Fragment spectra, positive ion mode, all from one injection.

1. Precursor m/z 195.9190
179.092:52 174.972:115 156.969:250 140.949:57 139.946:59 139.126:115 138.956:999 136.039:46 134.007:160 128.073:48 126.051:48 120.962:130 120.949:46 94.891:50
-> Reads as inorganic or metal-containing ion. tR 264 s.

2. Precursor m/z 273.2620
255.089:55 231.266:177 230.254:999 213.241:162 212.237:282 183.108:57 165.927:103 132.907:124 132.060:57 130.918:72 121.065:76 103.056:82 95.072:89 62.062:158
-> Neutral losses: C2H4O2 to 213.241. tR 265 s.

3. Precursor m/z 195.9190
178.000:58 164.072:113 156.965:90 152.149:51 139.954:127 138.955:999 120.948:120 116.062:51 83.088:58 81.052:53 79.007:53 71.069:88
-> Reads as inorganic or metal-containing ion. tR 265 s.

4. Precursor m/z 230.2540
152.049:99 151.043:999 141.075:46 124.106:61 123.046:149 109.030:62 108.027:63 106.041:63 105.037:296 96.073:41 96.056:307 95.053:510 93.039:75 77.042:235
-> Unassigned. tR 266 s.

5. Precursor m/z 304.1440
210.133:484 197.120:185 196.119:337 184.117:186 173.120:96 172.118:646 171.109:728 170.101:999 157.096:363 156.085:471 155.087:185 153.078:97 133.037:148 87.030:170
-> Fragments with one fitting formula: 155.087 C12H11+, 153.078 C6H9N4O+. tR 275 s.

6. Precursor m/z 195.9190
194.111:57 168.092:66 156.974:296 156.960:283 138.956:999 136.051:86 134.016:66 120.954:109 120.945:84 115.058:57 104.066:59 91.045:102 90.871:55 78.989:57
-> Reads as inorganic or metal-containing ion. A better scan would help confirm this. tR 277 s.

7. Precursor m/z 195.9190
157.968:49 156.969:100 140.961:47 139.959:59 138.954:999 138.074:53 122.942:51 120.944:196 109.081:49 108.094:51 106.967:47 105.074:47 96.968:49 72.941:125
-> Reads as inorganic or metal-containing ion. tR 280 s.

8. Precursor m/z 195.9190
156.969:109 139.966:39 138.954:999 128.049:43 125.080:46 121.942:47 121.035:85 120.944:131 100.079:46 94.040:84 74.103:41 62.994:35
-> Reads as inorganic or metal-containing ion. tR 284 s.

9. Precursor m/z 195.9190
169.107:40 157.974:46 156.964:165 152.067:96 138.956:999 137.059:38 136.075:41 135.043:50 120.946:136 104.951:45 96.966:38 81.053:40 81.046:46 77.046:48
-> Reads as inorganic or metal-containing ion. A better scan would help confirm this. tR 286 s.

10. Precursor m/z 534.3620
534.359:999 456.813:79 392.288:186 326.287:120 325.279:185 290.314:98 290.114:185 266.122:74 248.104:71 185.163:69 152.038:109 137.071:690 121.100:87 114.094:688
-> Unknown. tR 294 s.

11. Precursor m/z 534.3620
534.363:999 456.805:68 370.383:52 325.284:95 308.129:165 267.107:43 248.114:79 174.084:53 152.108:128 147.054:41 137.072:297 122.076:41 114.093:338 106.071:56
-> Fragments with one fitting formula: 152.108 C9H14NO+, 137.072 C7H9N2O+. tR 295 s.

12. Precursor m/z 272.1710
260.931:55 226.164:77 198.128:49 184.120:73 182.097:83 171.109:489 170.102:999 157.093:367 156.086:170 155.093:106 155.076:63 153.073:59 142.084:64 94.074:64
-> Tentative formulas, best first: C14H26NO2S+, score 0.58. Top candidate: [M+H]+ of C14H25NO2S. If C14H26NO2S+: fragments: 226.164 C13H24NS+, 170.102 C9H16NS+, 156.086 C8H14NS+. tR 296 s.

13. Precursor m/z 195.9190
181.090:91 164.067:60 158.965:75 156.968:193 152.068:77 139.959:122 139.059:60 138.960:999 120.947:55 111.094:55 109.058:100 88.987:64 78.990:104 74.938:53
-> Reads as inorganic or metal-containing ion. tR 297 s.

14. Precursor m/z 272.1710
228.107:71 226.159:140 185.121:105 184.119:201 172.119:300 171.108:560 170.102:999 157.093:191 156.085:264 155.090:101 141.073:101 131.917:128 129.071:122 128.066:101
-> Not annotated. tR 297 s.

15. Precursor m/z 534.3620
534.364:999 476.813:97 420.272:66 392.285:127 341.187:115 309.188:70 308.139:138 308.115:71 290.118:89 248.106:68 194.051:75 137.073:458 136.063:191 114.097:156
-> Fragments with one fitting formula: 136.063 C5H6N5+. tR 299 s.

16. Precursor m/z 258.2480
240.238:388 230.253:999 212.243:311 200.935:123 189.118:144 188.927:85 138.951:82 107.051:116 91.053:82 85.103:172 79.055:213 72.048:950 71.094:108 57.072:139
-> Neutral losses: H2O to 240.238, CO to 230.253, CH2O2 to 212.243. tR 326 s.

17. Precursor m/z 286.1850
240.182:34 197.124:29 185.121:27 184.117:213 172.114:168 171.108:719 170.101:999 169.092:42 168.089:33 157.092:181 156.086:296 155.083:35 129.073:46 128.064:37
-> Tentative formulas, best first: C15H28NO2S+, score 0.70. Top candidate: [M+H]+ of C15H27NO2S. If C15H28NO2S+: assigned ions: 184.117 C10H18NS+, 170.101 C9H16NS+, 156.086 C8H14NS+. tR 335 s.

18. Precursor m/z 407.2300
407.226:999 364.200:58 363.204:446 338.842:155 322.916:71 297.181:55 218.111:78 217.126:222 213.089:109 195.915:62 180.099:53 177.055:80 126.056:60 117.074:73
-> Fragments with one fitting formula: 126.056 C6H8NO2+. tR 345 s.

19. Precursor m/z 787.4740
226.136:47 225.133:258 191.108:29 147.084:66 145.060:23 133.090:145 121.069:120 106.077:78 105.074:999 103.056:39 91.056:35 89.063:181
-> Tentative composition C39H63N8O9+. This spectrum alone may not be enough to confirm it. Much of the strong signal is not assigned to this ion. tR 347 s.

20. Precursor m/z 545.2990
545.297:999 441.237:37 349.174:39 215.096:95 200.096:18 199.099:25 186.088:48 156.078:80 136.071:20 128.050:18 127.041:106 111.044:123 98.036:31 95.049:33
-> Fragments with one fitting formula: 128.050 C9H6N+, 127.041 C6H7O3+. tR 361 s.

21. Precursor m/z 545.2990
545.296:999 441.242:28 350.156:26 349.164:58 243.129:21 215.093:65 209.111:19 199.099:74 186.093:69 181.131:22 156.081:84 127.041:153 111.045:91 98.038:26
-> Fragments with one fitting formula: 156.081 C11H10N+, 111.045 C6H7O2+. tR 361 s.

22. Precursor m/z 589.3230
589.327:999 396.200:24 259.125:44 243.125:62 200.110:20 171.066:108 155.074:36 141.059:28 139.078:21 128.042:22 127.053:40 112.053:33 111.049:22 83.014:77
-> Unassigned. tR 362 s.

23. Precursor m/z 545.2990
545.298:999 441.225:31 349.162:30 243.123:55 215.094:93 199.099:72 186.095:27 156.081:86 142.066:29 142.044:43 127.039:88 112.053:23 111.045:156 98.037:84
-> Fragments with one fitting formula: 142.066 C10H8N+. tR 362 s.

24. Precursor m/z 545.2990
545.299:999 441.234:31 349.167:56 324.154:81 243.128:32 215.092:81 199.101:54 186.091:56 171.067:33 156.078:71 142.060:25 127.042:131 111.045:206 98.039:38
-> Fragments with one fitting formula: 111.045 C6H7O2+. tR 363 s.

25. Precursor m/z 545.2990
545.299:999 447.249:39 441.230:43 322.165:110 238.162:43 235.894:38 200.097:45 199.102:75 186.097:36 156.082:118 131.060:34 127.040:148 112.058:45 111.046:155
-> Fragments with one fitting formula: 156.082 C11H10N+, 127.040 C6H7O3+, 111.046 C6H7O2+. tR 364 s.

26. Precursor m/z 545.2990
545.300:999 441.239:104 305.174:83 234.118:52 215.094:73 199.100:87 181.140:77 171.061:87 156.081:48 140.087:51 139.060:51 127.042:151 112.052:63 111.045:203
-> Fragments with one fitting formula: 156.081 C11H10N+, 111.045 C6H7O2+. tR 364 s.

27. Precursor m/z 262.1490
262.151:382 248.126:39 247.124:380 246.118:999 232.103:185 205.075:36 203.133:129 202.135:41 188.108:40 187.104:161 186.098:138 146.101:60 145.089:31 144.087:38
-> Tentative formulas, best first: C12H24NO3S+, score 0.55. Top candidate: [M+H]+ of C12H23NO3S. If C12H24NO3S+: assigned ions: 246.118 C11H20NO3S+, 146.101 C7H16NS+. tR 365 s.

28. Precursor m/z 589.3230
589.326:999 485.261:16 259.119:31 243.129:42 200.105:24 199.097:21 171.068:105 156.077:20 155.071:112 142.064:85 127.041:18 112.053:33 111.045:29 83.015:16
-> Fragments with one fitting formula: 171.068 C9H7N4+, 155.071 C8H11O3+, 111.045 C6H7O2+. tR 365 s.

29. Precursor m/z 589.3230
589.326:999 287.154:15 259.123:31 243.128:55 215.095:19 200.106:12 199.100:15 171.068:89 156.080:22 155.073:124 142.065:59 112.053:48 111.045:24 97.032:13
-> Fragments with one fitting formula: 142.065 C10H8N+, 111.045 C6H7O2+. tR 365 s.

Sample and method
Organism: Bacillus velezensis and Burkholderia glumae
Mass spectrometer: Xevo G2 Q-Tof
Preparation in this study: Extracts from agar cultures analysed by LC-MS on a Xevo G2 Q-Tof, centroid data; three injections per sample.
Setting: interaction zone
Treatment: co-culture with B. glumae
Study: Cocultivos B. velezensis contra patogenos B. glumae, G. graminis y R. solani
Keywords: coculture
Repository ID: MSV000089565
